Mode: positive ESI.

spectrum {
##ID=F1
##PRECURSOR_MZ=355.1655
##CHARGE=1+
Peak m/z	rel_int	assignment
355.166	999	C20H23N2O4+ precursor
255.113	173	C15H15N2O2+ (C5H8O2 lost)
84.081	172	C5H10N+
224.094	64	C14H12N2O+•
55.055	63	C4H7+
324.147	60	C19H20N2O3+•
70.065	53	C4H8N+
101.060	50	C5H9O2+
130.086	47	C6H12NO2+
123.086	46
}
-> Ion formula probably C20H23N2O4+. Another ion of the same compound would help confirm this. Retention time: 143 s.

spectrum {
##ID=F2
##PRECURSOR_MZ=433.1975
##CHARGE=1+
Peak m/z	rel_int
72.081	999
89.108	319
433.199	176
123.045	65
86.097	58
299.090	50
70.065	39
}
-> Formula candidates: C22H29N2O7+, score 0.37. By mass alone: 123.045 C7H7O2+, 89.108 C4H13N2+, 86.097 C5H12N+, 72.081 C4H10N+. Retention time: 152 s.

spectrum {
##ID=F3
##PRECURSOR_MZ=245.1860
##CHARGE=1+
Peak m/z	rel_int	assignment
86.097	999	C5H12N+ (C7H13NO3 lost)
227.085	345
186.091	176
70.066	38
245.185	33	C12H25N2O3+ precursor
87.100	26
215.217	22
114.032	21
}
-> C12H25N2O3+; most likely C12H24N2O3 as [M+H]+. No structure assigned. Class: Carboxylic acids and derivatives. A better scan would help confirm this. Retention time: 140 s.
Candidates for C12H24N2O3 [M+H]+, with the chance of each: Leucylleucine, CC(C)CC(N)C(=O)NC(CC(C)C)C(=O)O (0.24); H-Leu-Ile-OH, CCC(C)C(NC(=O)C(N)CC(C)C)C(=O)O (0.03); H-Ile-Leu-OH, CCC(C)C(N)C(=O)NC(CC(C)C)C(=O)O (0.03); other (0.70)

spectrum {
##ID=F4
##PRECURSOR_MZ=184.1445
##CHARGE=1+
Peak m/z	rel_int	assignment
184.145	999	C9H18N3O+ precursor
114.128	580	C7H16N+ (C2H2N2O lost)
156.150	138	C8H18N3+ (CO lost)
100.112	119	C6H14N+ (C3H4N2O lost)
84.960	105
83.085	51	C6H11+ (C3H7N3O lost)
102.970	21
112.076	21
115.131	21
124.076	19
}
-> C9H18N3O+; most likely C9H17N3O as [M+H]+. No structure assigned. Class: Carboxylic acids and derivatives. Retention time: 147 s.
Candidates for C9H17N3O [M+H]+, with the chance of each: CCCCCC1C(=O)N=C(N)N1C (in silico) (0.16); other (0.84)

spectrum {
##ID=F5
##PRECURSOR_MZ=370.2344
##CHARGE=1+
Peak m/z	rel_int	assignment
370.234	999	C18H32N3O5+ precursor
110.071	546	C5H8N3+
324.228	226	C17H30N3O3+ (CH2O2 lost)
156.077	206	C6H10N3O2+
95.060	78	C5H7N2+
112.087	50	C5H10N3+
326.245	23	C17H32N3O3+ (CO2 lost)
84.081	19
111.075	17
70.065	15
}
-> Ion formula probably C18H32N3O5+. Class: Carboxylic acids and derivatives. Retention time: 154 s.

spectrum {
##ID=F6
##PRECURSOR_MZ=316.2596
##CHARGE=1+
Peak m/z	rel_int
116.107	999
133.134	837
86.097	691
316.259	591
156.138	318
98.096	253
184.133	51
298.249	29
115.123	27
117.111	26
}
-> Formula candidates: C16H34N3O3+, score 0.89. If right, neutral C16H33N3O3, [M+H]+. Under C16H34N3O3+: fragment formulas: 184.133 C10H18NO2+, 156.138 C9H18NO+, 133.134 C6H17N2O+, 116.107 C6H14NO+, 98.096 C6H12N+, 86.097 C5H12N+. Retention time: 141 s.

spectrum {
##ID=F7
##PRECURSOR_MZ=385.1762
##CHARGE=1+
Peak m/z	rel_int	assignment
385.177	999	C21H25N2O5+ precursor
324.148	238	C19H20N2O3+•
285.125	92
84.081	79	C5H10N+
224.093	76
101.059	55	C5H9O2+
343.026	54
72.081	52	C4H10N+
70.065	48	C4H8N+
141.824	47
}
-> Ion formula probably C21H25N2O5+. A better scan would help confirm this. Retention time: 134 s.

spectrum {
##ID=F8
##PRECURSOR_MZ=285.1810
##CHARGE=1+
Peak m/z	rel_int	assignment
285.180	999	C14H25N2O4+ precursor
101.060	163	C5H9O2+ (C9H16N2O2 lost)
168.101	108	C9H14NO2+ (C5H11NO2 lost)
186.091	82	C12H12NO+ (C2H13NO3 lost)
86.096	57	C5H12N+ (C9H13NO4 lost)
108.081	34	C7H10N+ (C7H15NO4 lost)
255.111	30
84.081	29	C5H10N+
55.055	23	C4H7+
150.091	20	C9H12NO+ (C5H13NO3 lost)
}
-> C14H25N2O4+; most likely C14H24N2O4 as [M+H]+. No structure assigned. A better scan would help confirm this. Retention time: 139 s.

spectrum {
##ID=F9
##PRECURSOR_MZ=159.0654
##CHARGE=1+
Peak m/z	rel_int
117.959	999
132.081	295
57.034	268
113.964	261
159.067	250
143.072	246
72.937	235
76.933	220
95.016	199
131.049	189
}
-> By mass alone: 57.034 C3H5O+. Retention time: 137 s.

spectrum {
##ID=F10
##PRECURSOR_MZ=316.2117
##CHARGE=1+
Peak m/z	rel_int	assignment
102.091	999	C5H12NO+
316.213	308	C16H30NO5+ precursor
158.044	163	C6H8NO4+ (C10H22O lost)
123.117	143	C9H15+ (C7H15NO5 lost)
84.081	73	C5H10N+
123.042	49
116.071	42	C5H10NO2+
182.042	42
62.060	33
}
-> C16H30NO5+; most likely C16H29NO5 as [M+H]+. No structure assigned. Retention time: 124 s.
Candidates for C16H29NO5 [M+H]+, with the chance of each: COC(=O)CCC(=O)OCCN1C(C)(C)CC(O)CC1(C)C (0.11); CC1(C)CC(OC(=O)CCCC(=O)O)CC(C)(C)N1CCO (in silico) (0.03); COC(=O)CCC(=O)OC1CC(C)(C)N(CCO)C(C)(C)C1 (in silico) (0.03); other (0.83)

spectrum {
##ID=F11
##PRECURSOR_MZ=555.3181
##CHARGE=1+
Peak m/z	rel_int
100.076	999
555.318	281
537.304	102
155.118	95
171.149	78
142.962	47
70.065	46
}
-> By mass alone: 155.118 C8H15N2O+, 100.076 C5H10NO+. Retention time: 148 s.

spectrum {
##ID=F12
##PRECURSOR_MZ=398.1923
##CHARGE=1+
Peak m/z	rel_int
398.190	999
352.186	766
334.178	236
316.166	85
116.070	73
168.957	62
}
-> Neutral losses: CH2O2 to 352.186, CH2O2 + H2O to 334.178. By mass alone: 116.070 C5H10NO2+. Retention time: 135 s.

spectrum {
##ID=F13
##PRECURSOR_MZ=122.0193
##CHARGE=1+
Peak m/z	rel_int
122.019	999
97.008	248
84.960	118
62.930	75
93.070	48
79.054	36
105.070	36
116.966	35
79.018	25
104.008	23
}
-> No confident match or formula. Retention time: 126 s.

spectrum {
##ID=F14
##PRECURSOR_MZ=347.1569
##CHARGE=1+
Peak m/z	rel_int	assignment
347.158	999	C16H24N2NaO5+ precursor
329.147	141	C16H22N2NaO4+ (H2O lost)
123.042	133	C5H8NaO2+
86.097	56	C5H12N+
311.201	53
84.081	40	C5H10N+
123.840	28
67.005	25	C3HNO+•
}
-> Ion formula probably C16H24N2NaO5+. A better scan would help confirm this. Retention time: 145 s.

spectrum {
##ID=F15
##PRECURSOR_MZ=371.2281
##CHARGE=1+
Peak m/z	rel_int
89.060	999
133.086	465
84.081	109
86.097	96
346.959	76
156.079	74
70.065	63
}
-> Formula candidates: C17H31N4O5+, score 0.54. If right, neutral C17H30N4O5, [M+H]+. Under C17H31N4O5+: peaks explained: 86.097 C5H12N+, 84.081 C5H10N+, 70.065 C4H8N+. Retention time: 149 s.

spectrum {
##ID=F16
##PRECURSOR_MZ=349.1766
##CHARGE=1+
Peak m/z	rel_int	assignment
349.176	999	C18H25N2O5+ precursor
249.124	341	C13H17N2O3+ (C5H8O2 lost)
149.071	56	C8H9N2O+
84.081	39	C5H10N+
70.066	34	C4H8N+
55.055	29	C4H7+
189.202	26
273.255	25
50.039	22
}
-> Ion formula probably C18H25N2O5+. A better scan would help confirm this. Retention time: 154 s.

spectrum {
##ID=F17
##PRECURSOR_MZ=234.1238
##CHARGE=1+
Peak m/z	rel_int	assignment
234.124	999	C12H16N3O2+ precursor
216.114	284	C12H14N3O+ (H2O lost)
134.096	29	C9H12N+ (C3H4N2O2 lost)
214.950	28
171.092	26	C11H11N2+ (CH5NO2 lost)
140.043	25
150.055	23	C8H8NO2+ (C4H8N2 lost)
78.879	23
74.922	19
68.042	18
}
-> C12H16N3O2+; most likely C12H15N3O2 as [M+H]+. No structure assigned. Retention time: 135 s.

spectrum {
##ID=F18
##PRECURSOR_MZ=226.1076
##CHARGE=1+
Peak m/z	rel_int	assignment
226.108	999	C11H16NO4+ precursor
126.055	751	C6H8NO2+ (C5H8O2 lost)
101.060	356	C5H9O2+ (C6H7NO2 lost)
55.055	234	C4H7+ (C7H9NO4 lost)
110.071	82
125.060	75	C7H9O2+ (C4H7NO2 lost)
83.049	75	C5H7O+ (C6H9NO3 lost)
157.061	74
163.112	70
167.071	67	C9H11O3+ (C2H5NO lost)
}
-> Ion formula probably C11H16NO4+. Retention time: 136 s.
Candidates for C11H15NO4 [M+H]+, with the chance of each: 5-(3-hydroxy-2-methyl-4-oxo-1-pyridinyl)pentanoic acid, Cc1c(O)c(=O)ccn1CCCCC(=O)O (0.35); other (0.65)

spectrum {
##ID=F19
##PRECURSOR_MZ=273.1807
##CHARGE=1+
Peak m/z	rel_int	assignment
273.181	999	C13H25N2O4+ precursor
255.171	193	C13H23N2O3+ (H2O lost)
255.113	159
219.149	65	C13H19N2O+ (3 H2O lost)
209.107	50
237.159	46	C13H21N2O2+ (2 H2O lost)
211.132	35
210.149	34	C12H20NO2+ (CH5NO2 lost)
266.776	27
96.872	27
}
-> Ion formula probably C13H25N2O4+. Retention time: 146 s.

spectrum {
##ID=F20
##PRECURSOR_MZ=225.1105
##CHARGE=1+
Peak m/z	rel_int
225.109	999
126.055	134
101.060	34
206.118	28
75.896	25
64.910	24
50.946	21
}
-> By mass alone: 101.060 C5H9O2+. Retention time: 152 s.

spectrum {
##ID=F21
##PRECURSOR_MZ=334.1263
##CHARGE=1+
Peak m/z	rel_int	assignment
334.126	999	C15H21NNaO6+ precursor
316.115	106	C15H19NNaO5+ (H2O lost)
233.128	20
201.244	18
127.867	16
306.097	16
309.002	15
291.155	15
}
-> Ion formula probably C15H21NNaO6+. A better scan would help confirm this. Retention time: 153 s.

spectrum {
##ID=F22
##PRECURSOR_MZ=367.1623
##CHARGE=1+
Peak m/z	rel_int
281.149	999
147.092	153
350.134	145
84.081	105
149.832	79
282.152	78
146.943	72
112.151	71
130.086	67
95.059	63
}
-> Formula candidates: C16H23N4O6+, score 0.18. By mass alone: 147.092 C9H11N2+, 84.081 C5H10N+. Retention time: 136 s.

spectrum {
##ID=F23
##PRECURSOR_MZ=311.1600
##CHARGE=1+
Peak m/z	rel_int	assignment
311.161	999	C15H23N2O5+ precursor
211.108	274	C10H15N2O3+ (C5H8O2 lost)
101.060	111	C5H9O2+
55.055	69	C4H7+
149.072	44	C8H9N2O+ (C7H14O4 lost)
83.049	35	C5H7O+
193.098	32	C10H13N2O2+ (C5H10O3 lost)
111.056	17	C5H7N2O+
266.033	13
59.050	12	C3H7O+
}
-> Ion formula probably C15H23N2O5+. A better scan would help confirm this. Retention time: 137 s.

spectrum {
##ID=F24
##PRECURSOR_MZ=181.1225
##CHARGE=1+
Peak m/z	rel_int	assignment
121.101	999	C9H13+ (C2H4O2 lost)
56.965	197
135.117	179	C10H15+ (CH2O2 lost)
116.972	178
107.085	144	C8H11+ (C3H6O2 lost)
93.070	114	C7H9+ (C4H8O2 lost)
140.069	86
139.988	79
163.112	78	C11H15O+ (H2O lost)
136.076	75
}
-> C11H17O2+; most likely C11H16O2 as [M+H]+. No structure assigned. Retention time: 154 s.
Candidates for C11H16O2 [M+H]+, with the chance of each: Dihydroactinidiolide, CC1(C)CCCC2(C)OC(=O)C=C12 (0.30); 5,6,7a-trimethyl-3,3a,4,7-tetrahydro-1-benzofuran-2-one, CC1=C(C)CC2(C)OC(=O)CC2C1 (0.08); O=C1CC2CCCC3CCCC32O1 (0.05); 6,6,8-trimethyl-2-oxabicyclo[3.3.1]non-7-en-3-one, CC1=CC(C)(C)C2CC(=O)OC1C2 (0.04); 7-oxatricyclo[4.3.3.01,6]dodecan-8-one, O=C1CC23CCCCC2(CCC3)O1 (0.03); other (0.50)

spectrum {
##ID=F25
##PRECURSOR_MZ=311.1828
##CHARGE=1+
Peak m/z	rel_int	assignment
311.182	999	C15H28NaO5+ precursor
293.172	151	C15H26NaO4+ (H2O lost)
263.162	82	C14H24NaO3+ (CH4O2 lost)
70.065	10
84.081	9
194.117	7
196.047	7
98.890	7
96.044	7
72.081	6
}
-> Ion formula probably C15H28NaO5+. Retention time: 154 s.

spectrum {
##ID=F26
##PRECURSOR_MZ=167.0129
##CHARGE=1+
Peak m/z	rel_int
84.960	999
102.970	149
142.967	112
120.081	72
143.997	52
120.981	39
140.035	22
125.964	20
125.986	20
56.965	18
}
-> Likely inorganic or metal-containing ion. Retention time: 143 s.

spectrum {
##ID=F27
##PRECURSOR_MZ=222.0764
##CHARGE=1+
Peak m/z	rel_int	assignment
101.060	999	C5H9O2+ (C6H3NO2 lost)
122.024	891	C6H4NO2+ (C5H8O2 lost)
222.076	864	C11H12NO4+ precursor
55.055	648	C4H7+ (C7H5NO4 lost)
83.049	283	C5H7O+ (C6H5NO3 lost)
140.034	255	C6H6NO3+ (C5H6O lost)
163.075	99	C10H11O2+ (CHNO2 lost)
59.050	72	C3H7O+ (C8H5NO3 lost)
204.066	63	C11H10NO3+ (H2O lost)
107.049	54	C7H7O+ (C4H5NO3 lost)
}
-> C11H12NO4+; most likely C11H11NO4 as [M+H]+. No structure assigned. A better scan would help confirm this. Retention time: 138 s.

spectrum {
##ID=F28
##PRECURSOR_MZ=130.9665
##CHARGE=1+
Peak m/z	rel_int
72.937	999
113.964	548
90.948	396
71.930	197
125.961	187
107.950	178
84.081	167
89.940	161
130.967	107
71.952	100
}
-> Likely inorganic or metal-containing ion. Retention time: 138 s.

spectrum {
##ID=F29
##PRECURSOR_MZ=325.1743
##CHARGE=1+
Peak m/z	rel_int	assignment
325.176	999	C16H25N2O5+ precursor
180.102	382	C10H14NO2+ (C6H11NO3 lost)
146.092	293
225.123	202	C11H17N2O3+ (C5H8O2 lost)
207.113	101	C11H15N2O2+ (C5H10O3 lost)
101.060	75	C5H9O2+
55.055	35	C4H7+
80.050	27	C5H6N+
70.065	20	C4H8N+
83.050	19	C5H7O+
}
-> Ion formula probably C16H25N2O5+. A better scan would help confirm this. Retention time: 152 s.

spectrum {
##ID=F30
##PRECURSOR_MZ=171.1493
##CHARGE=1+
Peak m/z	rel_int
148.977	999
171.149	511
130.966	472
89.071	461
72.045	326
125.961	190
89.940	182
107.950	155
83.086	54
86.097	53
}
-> Ion formula probably C9H19N2O+. Much of the strong signal is not assigned to this ion. Retention time: 125 s.

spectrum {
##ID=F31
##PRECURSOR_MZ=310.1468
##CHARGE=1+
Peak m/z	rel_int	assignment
310.147	999	C16H24NO3S+ precursor
146.027	607	C5H8NO2S+ (C11H16O lost)
84.081	134	C5H10N+
100.022	122	C4H6NS+
105.001	45	C3H5O2S+
85.084	38
291.085	33
221.887	28
295.293	26
77.989	24
}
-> Ion formula probably C16H24NO3S+. A better scan would help confirm this. Retention time: 125 s.
Candidates for C16H23NO3S [M+H]+, with the chance of each: CCC(C)(C)c1ccc(OCC2NC(C(=O)O)CS2)cc1 (0.24); Cc1ccc(C(C)(C)C)c(OCC2NC(C(=O)O)CS2)c1 (0.07); other (0.69)

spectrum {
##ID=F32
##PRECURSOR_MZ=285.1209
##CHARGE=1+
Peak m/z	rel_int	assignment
285.122	999	C14H18N2NaO3+ precursor
101.060	422	C5H9O2+ (C9H9N2NaO lost)
186.091	370	C12H12NO+ (C2H6NNaO2 lost)
255.109	263	C13H16N2NaO2+ (CH2O lost)
168.102	223	C9H14NO2+ (C5H4NNaO lost)
86.097	199	C5H12N+ (C9H6NNaO3 lost)
108.081	119	C7H10N+ (C7H8NNaO3 lost)
150.091	100	C9H12NO+ (C5H6NNaO2 lost)
84.081	84	C5H10N+
55.055	82	C4H7+
}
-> C14H18N2NaO3+; most likely C14H18N2O3 as [M+Na]+. No structure assigned. A better scan would help confirm this. Retention time: 138 s.

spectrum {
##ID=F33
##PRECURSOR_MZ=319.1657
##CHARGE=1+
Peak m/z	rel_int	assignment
319.165	999	C17H23N2O4+ precursor
219.113	241	C12H15N2O2+ (C5H8O2 lost)
84.081	34	C5H10N+
119.060	30	C7H7N2+
55.055	26	C4H7+
149.153	21
211.085	21
311.837	19
80.995	17
68.909	17
}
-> Ion formula probably C17H23N2O4+. A better scan would help confirm this. Retention time: 133 s.

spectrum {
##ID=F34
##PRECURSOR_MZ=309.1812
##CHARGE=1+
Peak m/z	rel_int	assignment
309.181	999	C16H25N2O4+ precursor
209.129	155	C11H17N2O2+ (C5H8O2 lost)
101.060	65	C5H9O2+
96.044	64	C5H6NO+
208.133	63	C12H18NO2+ (C4H7NO2 lost)
55.055	59	C4H7+
84.081	43	C5H10N+
83.049	34	C5H7O+
70.065	33	C4H8N+
96.910	31
}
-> C16H25N2O4+; most likely C16H24N2O4 as [M+H]+. No structure assigned. A better scan would help confirm this. Retention time: 144 s.

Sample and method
Source: Rattus
Instrument: Q Exactive
Preparation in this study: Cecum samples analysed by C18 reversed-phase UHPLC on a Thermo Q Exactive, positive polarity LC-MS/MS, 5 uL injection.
Material: cecum
Method: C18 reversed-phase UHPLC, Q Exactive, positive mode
Title: SEED - Rat Cecum
MassIVE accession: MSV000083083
